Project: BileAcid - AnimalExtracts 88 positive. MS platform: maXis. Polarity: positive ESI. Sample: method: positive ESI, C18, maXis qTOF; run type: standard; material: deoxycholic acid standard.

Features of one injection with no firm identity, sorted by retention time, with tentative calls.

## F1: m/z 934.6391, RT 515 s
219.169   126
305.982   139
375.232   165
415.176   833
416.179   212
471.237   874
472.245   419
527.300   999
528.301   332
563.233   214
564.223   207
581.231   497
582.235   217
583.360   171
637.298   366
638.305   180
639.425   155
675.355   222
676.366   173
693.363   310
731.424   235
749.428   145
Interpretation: Ion formula probably C56H88NO10+. This ion alone may not settle the call. Estimated probability 0.78.
Peaks:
375.232 C26H31O2+
415.176 C23H27O7+
471.237 C27H35O7+
472.245 C27H36O7+•
527.300 C31H43O7+
637.298 C36H45O10+
639.425 C39H59O7+
693.363 C40H53O10+
749.428 C44H61O10+ (C12H27N lost)

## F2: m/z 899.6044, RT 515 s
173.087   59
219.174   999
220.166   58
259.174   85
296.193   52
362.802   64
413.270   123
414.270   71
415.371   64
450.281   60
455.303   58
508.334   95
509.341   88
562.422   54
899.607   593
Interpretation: Ion formula probably C56H83O9+. This ion alone may not settle the call. Estimated probability 0.69.
Peaks:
219.174 C15H23O+
413.270 C26H37O4+
509.341 C36H45O2+
899.607 precursor

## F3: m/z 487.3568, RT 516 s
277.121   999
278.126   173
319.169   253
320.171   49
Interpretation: Formula candidates: C34H47O2+ (46% of fragment height). Assuming C34H47O2+: fragment formulas: 319.169 C22H23O2+, 277.121 C19H17O2+. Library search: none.

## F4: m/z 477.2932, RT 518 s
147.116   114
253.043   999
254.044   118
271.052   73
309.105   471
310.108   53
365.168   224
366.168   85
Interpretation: Formula candidates: C24H42N2NaO6+ (60% of fragment height). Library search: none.

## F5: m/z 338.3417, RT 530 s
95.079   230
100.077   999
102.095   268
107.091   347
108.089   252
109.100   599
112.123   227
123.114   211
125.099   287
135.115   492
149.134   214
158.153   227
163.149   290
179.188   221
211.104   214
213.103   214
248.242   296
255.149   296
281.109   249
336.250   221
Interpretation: Ion formula C22H44NO+; adduct and structure open. A better scan would help confirm this. Much of the strong signal is not assigned to this ion.

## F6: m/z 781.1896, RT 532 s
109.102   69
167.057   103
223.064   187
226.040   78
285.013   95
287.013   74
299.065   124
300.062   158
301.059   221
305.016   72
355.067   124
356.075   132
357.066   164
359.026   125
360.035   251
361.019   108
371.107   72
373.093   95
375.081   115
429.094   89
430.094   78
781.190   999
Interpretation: Reads as siloxane background ion. A better scan would help confirm this. Estimated probability 0.93.

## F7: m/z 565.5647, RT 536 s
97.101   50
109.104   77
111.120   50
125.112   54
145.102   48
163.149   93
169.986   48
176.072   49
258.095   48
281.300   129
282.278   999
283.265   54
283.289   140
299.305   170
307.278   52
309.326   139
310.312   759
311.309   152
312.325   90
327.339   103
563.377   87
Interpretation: Ion formula probably C36H73N2O2+. This spectrum alone may not be enough to confirm it. Estimated probability 0.68.
Peaks:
97.101 C7H13+
163.149 C12H19+
282.278 C18H36NO+
299.305 C18H39N2O+
309.326 C20H41N2+
312.325 C20H42NO+
Ranked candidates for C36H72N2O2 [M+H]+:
N-[2-(hexadecanoylamino)ethyl]octadecanamide, CCCCCCCCCCCCCCCCCC(=O)NCCNC(=O)CCCCCCCCCCCCCCC: 0.10
CCCCCCCCCCCCCCCC(=O)NCCN(CC)C(=O)CCCCCCCCCCCCCCC (in silico): 0.04
other: 0.86

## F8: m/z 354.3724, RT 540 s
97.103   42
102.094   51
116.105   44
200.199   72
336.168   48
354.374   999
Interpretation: Ion formula probably C23H48NO+.

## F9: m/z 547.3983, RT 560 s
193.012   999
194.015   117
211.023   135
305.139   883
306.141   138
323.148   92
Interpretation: Likely formula C33H54O6 ([M+H]+, ion C33H55O6+). Class: Benzene and substituted derivatives. Estimated probability 0.97.
Peaks:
193.012 C9H5O5+
211.023 C9H7O6+
305.139 C17H21O5+
323.148 C17H23O6+
Ranked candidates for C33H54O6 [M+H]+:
Tris(2-ethylhexyl)trimellitate, CCCCC(CC)COC(=O)c1ccc(C(=O)OCC(CC)CCCC)c(C(=O)OCC(CC)CCCC)c1: 0.27
trioctyl benzene-1,2,4-tricarboxylate, CCCCCCCCOC(=O)c1ccc(C(=O)OCCCCCCCC)c(C(=O)OCCCCCCCC)c1: 0.19
tris(6-methylheptyl) benzene-1,2,4-tricarboxylate, CC(C)CCCCCOC(=O)c1ccc(C(=O)OCCCCCC(C)C)c(C(=O)OCCCCCC(C)C)c1: 0.05
trioctan-2-yl benzene-1,2,4-tricarboxylate, CCCCCCC(C)OC(=O)c1ccc(C(=O)OC(C)CCCCCC)c(C(=O)OC(C)CCCCCC)c1: 0.04
other: 0.45

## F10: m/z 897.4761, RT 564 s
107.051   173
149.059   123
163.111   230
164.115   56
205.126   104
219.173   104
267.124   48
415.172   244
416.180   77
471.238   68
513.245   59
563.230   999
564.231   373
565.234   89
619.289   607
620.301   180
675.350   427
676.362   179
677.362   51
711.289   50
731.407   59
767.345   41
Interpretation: Ion formula probably C53H69O12+.

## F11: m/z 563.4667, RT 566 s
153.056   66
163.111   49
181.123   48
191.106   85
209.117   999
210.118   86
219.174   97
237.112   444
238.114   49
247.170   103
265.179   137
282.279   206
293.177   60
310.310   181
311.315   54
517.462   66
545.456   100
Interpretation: Ion formula probably C35H63O5+. Estimated probability 0.65.
Peaks:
163.111 C11H15O+
191.106 C12H15O2+
209.117 C12H17O3+
219.174 C15H23O+
237.112 C13H17O4+
265.179 C16H25O3+
517.462 C34H61O3+ (CH2O2 lost)
545.456 C35H61O4+ (H2O lost)

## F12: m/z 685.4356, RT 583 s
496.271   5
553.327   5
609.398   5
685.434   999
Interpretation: Ion formula probably C42H63NaO4P+. This ion alone may not settle the call.

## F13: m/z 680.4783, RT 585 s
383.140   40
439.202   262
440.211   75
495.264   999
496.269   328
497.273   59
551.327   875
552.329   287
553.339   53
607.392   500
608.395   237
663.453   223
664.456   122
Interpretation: Likely Tris(2,4-di-tert-butylphenyl)phosphate, CC(C)(C)c1ccc(OP(=O)(Oc2ccc(C(C)(C)C)cc2C(C)(C)C)Oc2ccc(C(C)(C)C)cc2C(C)(C)C)c(C(C)(C)C)c1 (C42H63O4P, [M+NH4]+). Estimated probability 0.80.
Peaks:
383.140 C22H24O4P+
439.202 C26H32O4P+
495.264 C30H40O4P+ (C12H27N lost)
551.327 C34H48O4P+ (C8H19N lost)
607.392 C38H56O4P+ (C4H11N lost)
663.453 C42H64O4P+ (NH3 lost)
Ranked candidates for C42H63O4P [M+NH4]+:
Tris(2,4-di-tert-butylphenyl)phosphate, CC(C)(C)c1ccc(OP(=O)(Oc2ccc(C(C)(C)C)cc2C(C)(C)C)Oc2ccc(C(C)(C)C)cc2C(C)(C)C)c(C(C)(C)C)c1: 0.80
other: 0.20

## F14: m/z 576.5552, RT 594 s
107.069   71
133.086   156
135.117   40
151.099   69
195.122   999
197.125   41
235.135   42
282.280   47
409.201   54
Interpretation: Likely formula C34H70O5 ([M+NH4]+, ion C34H74NO5+). Estimated probability 0.76.
Peaks:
135.117 C10H15+
195.122 C8H19O5+
Ranked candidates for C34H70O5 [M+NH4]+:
CCCCCCCCCCCCCCCCCCCCCCCCCCOCCOCCOCCOCCO (in silico): 0.15
CCCCCCCCCCCCCOCCOCCOCCOCCOCCCCCCCCCCCCC: 0.05
other: 0.80

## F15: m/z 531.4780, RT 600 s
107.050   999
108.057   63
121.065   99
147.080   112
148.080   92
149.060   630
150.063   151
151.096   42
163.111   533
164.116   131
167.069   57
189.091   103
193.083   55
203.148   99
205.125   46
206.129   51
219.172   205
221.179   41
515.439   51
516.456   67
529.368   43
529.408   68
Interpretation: By mass alone: 147.080 C10H11O+, 121.065 C8H9O+. No formula scored well. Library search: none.

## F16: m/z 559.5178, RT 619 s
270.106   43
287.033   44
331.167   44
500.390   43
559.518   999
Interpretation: Ion formula probably C34H68N2NaO2+. This ion alone may not settle the call.

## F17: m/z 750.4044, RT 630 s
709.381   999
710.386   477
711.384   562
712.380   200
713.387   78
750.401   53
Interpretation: Formula candidates: C37H61NNaO13+ (63% of fragment height). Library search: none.

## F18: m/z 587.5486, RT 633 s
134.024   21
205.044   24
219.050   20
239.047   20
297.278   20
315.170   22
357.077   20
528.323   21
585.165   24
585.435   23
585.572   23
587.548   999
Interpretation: Ion formula C36H72N2NaO2+; adduct and structure open. This ion alone may not settle the call.

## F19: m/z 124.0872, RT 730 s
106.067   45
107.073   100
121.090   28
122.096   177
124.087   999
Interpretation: Ion formula probably C6H10N3+.

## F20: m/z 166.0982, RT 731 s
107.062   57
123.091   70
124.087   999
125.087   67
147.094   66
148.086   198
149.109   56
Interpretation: Mass differences fit C2H2O to 124.087. By mass alone: 148.086 C8H10N3+, 124.087 C6H10N3+. No formula scored well. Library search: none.

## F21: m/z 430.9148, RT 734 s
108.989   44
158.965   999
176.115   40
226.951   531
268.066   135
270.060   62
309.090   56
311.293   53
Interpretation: Reads as salt cluster ion (C6O6F9Na4+). Estimated probability 0.91.

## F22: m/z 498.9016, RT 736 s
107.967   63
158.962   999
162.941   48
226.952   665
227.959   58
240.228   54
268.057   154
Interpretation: Reads as inorganic or metal-containing ion. Estimated probability 0.80.
